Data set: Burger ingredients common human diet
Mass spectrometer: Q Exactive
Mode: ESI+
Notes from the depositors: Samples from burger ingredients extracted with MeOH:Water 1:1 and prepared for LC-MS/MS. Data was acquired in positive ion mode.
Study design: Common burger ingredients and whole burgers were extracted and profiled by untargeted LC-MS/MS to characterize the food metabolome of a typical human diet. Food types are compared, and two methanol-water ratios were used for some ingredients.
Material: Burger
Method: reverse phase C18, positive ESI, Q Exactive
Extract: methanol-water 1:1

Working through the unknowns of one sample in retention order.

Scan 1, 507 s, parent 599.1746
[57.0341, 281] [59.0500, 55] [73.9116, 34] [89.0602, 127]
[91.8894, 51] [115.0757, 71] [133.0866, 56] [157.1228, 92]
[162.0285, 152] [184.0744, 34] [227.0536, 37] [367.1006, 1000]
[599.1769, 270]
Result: Ion C28H32NaO13+, likely [M+Na]+ of C28H32O13; structure open.
Peak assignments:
57.0341 = C3H5O+
59.0500 = C3H7O+
89.0602 = C4H9O2+
115.0757 = C6H11O2+
133.0866 = C6H13O3+
157.1228 = C9H17O2+
162.0285 = C7H7NaO3+•
367.1006 = C15H20NaO9+
599.1769 = C28H32NaO13+ precursor

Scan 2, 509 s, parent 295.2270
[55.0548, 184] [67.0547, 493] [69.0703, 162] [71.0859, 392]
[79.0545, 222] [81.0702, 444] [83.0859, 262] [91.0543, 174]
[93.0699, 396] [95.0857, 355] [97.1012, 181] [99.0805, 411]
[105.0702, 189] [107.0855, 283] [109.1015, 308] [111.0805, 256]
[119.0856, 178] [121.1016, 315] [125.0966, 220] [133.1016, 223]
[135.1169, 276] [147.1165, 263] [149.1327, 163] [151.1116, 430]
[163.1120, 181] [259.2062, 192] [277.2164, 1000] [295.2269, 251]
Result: Ion C18H31O3+, likely [M+H]+ of C18H30O3; structure open. Class: Fatty Acyls.
Peak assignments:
55.0548 = C4H7+
67.0547 = C5H7+
69.0703 = C5H9+
71.0859 = C5H11+
79.0545 = C6H7+
81.0702 = C6H9+
83.0859 = C6H11+
91.0543 = C7H7+
93.0699 = C7H9+
95.0857 = C7H11+
97.1012 = C7H13+
99.0805 = C6H11O+
105.0702 = C8H9+
107.0855 = C8H11+
109.1015 = C8H13+
111.0805 = C7H11O+
119.0856 = C9H11+
121.1016 = C9H13+
125.0966 = C8H13O+
133.1016 = C10H13+
135.1169 = C10H15+
147.1165 = C11H15+
149.1327 = C11H17+
151.1116 = C10H15O+
163.1120 = C11H15O+
259.2062 = C18H27O+
277.2164 = C18H29O2+
295.2269 = C18H31O3+ precursor

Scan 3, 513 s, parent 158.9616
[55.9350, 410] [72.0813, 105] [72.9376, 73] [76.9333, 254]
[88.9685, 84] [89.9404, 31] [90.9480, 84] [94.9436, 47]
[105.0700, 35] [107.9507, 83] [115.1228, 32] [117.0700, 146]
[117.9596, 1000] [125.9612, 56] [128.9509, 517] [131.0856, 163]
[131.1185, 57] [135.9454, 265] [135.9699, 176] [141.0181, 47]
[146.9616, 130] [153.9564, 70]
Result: Likely inorganic or metal-containing ion.

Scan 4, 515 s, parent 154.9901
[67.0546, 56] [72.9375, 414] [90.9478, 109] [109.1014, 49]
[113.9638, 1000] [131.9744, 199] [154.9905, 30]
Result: Likely inorganic or metal-containing ion.

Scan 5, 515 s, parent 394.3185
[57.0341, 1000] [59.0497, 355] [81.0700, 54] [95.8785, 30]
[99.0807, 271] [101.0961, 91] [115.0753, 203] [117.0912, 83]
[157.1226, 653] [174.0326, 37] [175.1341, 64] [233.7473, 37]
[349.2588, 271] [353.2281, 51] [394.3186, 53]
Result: Ion formula probably C20H44NO6+. A better scan would help confirm this.
Peak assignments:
57.0341 = C3H5O+
59.0497 = C3H7O+
81.0700 = C6H9+
99.0807 = C6H11O+
101.0961 = C6H13O+
115.0753 = C6H11O2+
117.0912 = C6H13O2+
157.1226 = C9H17O2+
349.2588 = C18H37O6+
394.3186 = C20H44NO6+ precursor

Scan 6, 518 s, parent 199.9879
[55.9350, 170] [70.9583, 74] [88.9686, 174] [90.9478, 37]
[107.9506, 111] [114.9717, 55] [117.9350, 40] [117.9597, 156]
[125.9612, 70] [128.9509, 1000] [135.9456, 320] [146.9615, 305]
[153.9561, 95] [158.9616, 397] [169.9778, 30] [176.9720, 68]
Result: Likely inorganic or metal-containing ion.

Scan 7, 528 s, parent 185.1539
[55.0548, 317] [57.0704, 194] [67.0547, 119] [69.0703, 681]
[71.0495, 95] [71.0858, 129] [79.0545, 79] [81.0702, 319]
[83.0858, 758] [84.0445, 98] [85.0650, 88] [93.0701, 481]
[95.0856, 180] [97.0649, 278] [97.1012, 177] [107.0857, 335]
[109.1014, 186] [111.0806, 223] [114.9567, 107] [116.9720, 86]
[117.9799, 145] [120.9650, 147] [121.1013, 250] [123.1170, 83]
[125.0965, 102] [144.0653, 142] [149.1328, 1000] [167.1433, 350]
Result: [M+H]+ of C11H20O2; probably delta-Undecalactone, CCCCCCC1CCCC(=O)O1 or a near isomer.
Ranked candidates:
delta-Undecalactone, CCCCCCC1CCCC(=O)O1 as [M+H]+, p=22%
11-hydroxyundecanoic acid, O=C(O)CCCCCCCCCCO as [M+H-H2O]+, p=6%
CCCCCCC1(C)CCC(=O)O1 as [M+H]+, p=4%
none of these, p=68%
Peak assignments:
55.0548 = C4H7+
57.0704 = C4H9+
67.0547 = C5H7+
69.0703 = C5H9+
71.0495 = C4H7O+
71.0858 = C5H11+
79.0545 = C6H7+
81.0702 = C6H9+
83.0858 = C6H11+
85.0650 = C5H9O+
93.0701 = C7H9+
95.0856 = C7H11+
97.0649 = C6H9O+
97.1012 = C7H13+
107.0857 = C8H11+
109.1014 = C8H13+
111.0806 = C7H11O+
121.1013 = C9H13+
123.1170 = C9H15+
125.0965 = C8H13O+
149.1328 = C11H17+
167.1433 = C11H19O+

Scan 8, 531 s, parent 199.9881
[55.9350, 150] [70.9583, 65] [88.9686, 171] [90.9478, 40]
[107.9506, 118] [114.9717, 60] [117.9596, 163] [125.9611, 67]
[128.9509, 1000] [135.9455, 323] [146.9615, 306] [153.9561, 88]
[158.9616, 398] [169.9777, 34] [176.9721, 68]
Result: Likely inorganic or metal-containing ion.

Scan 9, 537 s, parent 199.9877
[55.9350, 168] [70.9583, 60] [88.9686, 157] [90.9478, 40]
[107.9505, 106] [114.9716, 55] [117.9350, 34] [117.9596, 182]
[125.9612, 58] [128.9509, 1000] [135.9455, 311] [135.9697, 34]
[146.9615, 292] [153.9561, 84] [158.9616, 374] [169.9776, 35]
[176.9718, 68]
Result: Likely inorganic or metal-containing ion.

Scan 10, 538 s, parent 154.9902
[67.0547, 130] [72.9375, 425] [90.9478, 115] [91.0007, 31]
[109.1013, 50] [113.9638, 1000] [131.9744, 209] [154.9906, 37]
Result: Likely inorganic or metal-containing ion.

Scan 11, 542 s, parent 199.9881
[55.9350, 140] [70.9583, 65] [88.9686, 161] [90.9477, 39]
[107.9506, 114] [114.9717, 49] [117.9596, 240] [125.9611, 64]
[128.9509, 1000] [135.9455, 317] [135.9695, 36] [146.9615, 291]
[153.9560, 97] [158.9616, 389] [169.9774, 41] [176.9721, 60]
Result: Likely inorganic or metal-containing ion.

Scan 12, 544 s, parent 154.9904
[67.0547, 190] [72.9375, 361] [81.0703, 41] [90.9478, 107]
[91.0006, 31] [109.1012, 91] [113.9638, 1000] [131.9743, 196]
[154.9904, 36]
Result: Likely inorganic or metal-containing ion.

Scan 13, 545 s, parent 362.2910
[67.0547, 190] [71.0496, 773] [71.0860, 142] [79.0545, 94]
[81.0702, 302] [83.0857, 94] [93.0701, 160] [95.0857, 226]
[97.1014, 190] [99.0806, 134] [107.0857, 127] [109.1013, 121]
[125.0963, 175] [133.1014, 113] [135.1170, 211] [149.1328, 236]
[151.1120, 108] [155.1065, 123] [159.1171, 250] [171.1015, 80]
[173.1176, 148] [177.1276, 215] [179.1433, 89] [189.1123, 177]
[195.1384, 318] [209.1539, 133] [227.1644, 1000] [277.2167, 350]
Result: The ion is C19H40NO5+. Class: Fatty Acyls.
Peak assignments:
67.0547 = C5H7+
71.0496 = C4H7O+
71.0860 = C5H11+
79.0545 = C6H7+
81.0702 = C6H9+
83.0857 = C6H11+
93.0701 = C7H9+
95.0857 = C7H11+
97.1014 = C7H13+
99.0806 = C6H11O+
107.0857 = C8H11+
109.1013 = C8H13+
125.0963 = C8H13O+
133.1014 = C10H13+
135.1170 = C10H15+
149.1328 = C11H17+
151.1120 = C10H15O+
155.1065 = C9H15O2+
159.1171 = C12H15+
171.1015 = C9H15O3+
173.1176 = C9H17O3+
177.1276 = C12H17O+
179.1433 = C12H19O+
189.1123 = C9H17O4+
195.1384 = C12H19O2+
277.2167 = C18H29O2+

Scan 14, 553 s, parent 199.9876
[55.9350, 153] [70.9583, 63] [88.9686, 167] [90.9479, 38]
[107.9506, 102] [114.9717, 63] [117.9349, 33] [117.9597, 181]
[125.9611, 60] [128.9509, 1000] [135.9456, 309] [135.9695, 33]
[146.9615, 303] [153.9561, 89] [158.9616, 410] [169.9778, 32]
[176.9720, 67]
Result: Likely inorganic or metal-containing ion.

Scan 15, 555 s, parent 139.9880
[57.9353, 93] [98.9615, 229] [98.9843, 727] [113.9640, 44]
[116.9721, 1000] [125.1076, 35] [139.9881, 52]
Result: Likely inorganic or metal-containing ion.

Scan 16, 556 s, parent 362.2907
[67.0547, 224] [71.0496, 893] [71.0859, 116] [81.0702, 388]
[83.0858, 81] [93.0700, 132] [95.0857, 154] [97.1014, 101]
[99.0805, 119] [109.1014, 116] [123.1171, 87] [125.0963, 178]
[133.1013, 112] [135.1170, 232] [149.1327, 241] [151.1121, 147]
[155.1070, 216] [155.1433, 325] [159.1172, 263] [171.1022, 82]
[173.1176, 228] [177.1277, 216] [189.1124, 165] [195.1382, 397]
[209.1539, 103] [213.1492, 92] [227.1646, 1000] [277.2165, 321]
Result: The ion is C19H40NO5+.
Peak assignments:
67.0547 = C5H7+
71.0496 = C4H7O+
71.0859 = C5H11+
81.0702 = C6H9+
83.0858 = C6H11+
93.0700 = C7H9+
95.0857 = C7H11+
97.1014 = C7H13+
99.0805 = C6H11O+
109.1014 = C8H13+
123.1171 = C9H15+
125.0963 = C8H13O+
133.1013 = C10H13+
135.1170 = C10H15+
149.1327 = C11H17+
151.1121 = C10H15O+
155.1070 = C9H15O2+
155.1433 = C10H19O+
159.1172 = C12H15+
171.1022 = C9H15O3+
173.1176 = C9H17O3+
177.1277 = C12H17O+
189.1124 = C9H17O4+
195.1382 = C12H19O2+
277.2165 = C18H29O2+

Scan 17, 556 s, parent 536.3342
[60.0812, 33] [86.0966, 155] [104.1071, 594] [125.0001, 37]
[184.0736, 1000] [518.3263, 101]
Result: A weak lead: LPC 18:2;O, C26H50NO8P, [M+H]+.
Peak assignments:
86.0966 = C5H12N+
104.1071 = C5H14NO+
184.0736 = C5H15NO4P+
518.3263 = C26H49NO7P+

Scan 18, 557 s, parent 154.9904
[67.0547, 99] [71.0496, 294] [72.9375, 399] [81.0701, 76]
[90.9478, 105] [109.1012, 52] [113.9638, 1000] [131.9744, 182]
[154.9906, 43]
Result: Likely inorganic or metal-containing ion.

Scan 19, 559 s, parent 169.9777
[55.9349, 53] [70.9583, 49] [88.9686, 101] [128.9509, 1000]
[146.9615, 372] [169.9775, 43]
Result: Likely inorganic or metal-containing ion.
